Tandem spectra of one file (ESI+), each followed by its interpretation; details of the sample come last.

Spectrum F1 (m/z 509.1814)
(242.0937,10000) C15H14O3+•
(211.0877,7764)
(254.0925,5132)
(509.1819,3125) C28H29O9+ precursor
(437.1232,2754) C24H21O8+ (C4H8O lost)
(369.1363,1853) C21H21O6+
(419.1120,1682) C24H19O7+ (C4H10O2 lost)
(470.1814,1678)
(491.1727,1317) C28H27O8+ (H2O lost)
(212.0896,1300)
Annotation?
Best ion formula, uncertain: C28H29O9+. A better scan would help confirm this. Confidence 0.77. Retention time: 246 s.

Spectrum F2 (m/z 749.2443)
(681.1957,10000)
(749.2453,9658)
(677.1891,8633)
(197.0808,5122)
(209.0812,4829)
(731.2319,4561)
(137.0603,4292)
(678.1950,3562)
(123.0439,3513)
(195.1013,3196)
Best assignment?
Formula candidates: C34H41N2O17+ (score 0.12, explains 96%). Precursor loses H2O to 731.2319. Retention time: 247 s.

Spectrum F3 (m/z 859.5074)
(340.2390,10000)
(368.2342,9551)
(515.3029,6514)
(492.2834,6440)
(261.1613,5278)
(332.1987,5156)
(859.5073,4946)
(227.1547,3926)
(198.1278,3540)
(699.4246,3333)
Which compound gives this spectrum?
Unassigned. Retention time: 247 s.

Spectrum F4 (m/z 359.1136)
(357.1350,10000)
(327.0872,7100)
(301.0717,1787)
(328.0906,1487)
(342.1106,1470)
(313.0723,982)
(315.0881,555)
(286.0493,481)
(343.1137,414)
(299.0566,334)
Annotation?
C19H19O7+; most likely C19H18O7 as [M+H]+. No structure assigned. Retention time: 250 s.

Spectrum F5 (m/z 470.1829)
(242.0935,10000) C13H12N3O2+
(211.0885,3516) C13H11N2O+
(195.0924,2500) C13H11N2+
(183.0922,1426) C12H11N2+
(202.0991,1302) C11H12N3O+
(214.0976,1079) C12H12N3O+
(223.0896,1077)
(228.1165,927)
(269.0934,871) C15H13N2O3+
(254.0963,832) C19H12N+
What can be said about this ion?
C26H24N5O4+; most likely C26H23N5O4 as [M+H]+. No structure assigned. Likely class: Diazanaphthalenes. Confidence 0.82. Retention time: 245 s.
Structure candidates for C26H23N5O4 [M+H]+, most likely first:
  Fumiquinazoline K, CN1C(=O)C2CC3(O)c4ccccc4N4C(=O)C5(CC5)N(CC1c1nc5ccccc5c(=O)n12)C43, p=0.24
  C=C1c2nc3ccccc3c(=O)n2C(CC2(O)c3ccccc3N3C(=O)C4(CC4)NC32)C(=O)N1C (in silico), p=0.03
  something else, p=0.73

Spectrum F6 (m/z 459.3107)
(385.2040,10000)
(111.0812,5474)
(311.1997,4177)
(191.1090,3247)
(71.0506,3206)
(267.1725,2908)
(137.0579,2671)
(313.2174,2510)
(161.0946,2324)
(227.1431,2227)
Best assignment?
Low-mass fragments fit 111.0812 C7H11O+. Retention time: 242 s.

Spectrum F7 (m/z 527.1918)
(455.1345,10000) C24H23O9+ (C4H8O lost)
(437.1248,9497) C24H21O8+ (C4H10O2 lost)
(399.1082,8999) C21H19O8+
(276.1360,5098) C16H20O4+•
(258.1252,4512) C16H18O3+•
(383.0801,3892)
(383.1117,3428) C21H19O7+
(381.0961,3381) C21H17O7+
(456.1405,3279)
(327.0499,3223) C17H11O7+
Identity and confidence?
Best ion formula, uncertain: C28H31O10+. Confidence 0.57. Retention time: 252 s.

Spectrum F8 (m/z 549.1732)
(477.1158,10000) C24H22NaO9+ (C4H8O lost)
(549.1762,6719) C28H30NaO10+ precursor
(478.1190,3259)
(123.0402,1915)
(123.0814,1639) C8H11O+
(421.0909,1351)
(197.0805,1210) C10H13O4+
(493.1523,1082) C27H25O9+ (CH5NaO lost)
(479.1300,968) C24H24NaO9+ (C4H6O lost)
(480.1088,955)
Which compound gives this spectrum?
Best ion formula, uncertain: C28H30NaO10+. Another ion of the same compound would help confirm this. Confidence 0.63. Retention time: 252 s.

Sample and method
Organism: ChrysosporiumMerdarium
Instrument: impact HD
Preparation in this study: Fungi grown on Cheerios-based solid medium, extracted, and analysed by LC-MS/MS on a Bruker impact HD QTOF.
Material: fungal culture extract
Medium: Cheerios-based medium
Project: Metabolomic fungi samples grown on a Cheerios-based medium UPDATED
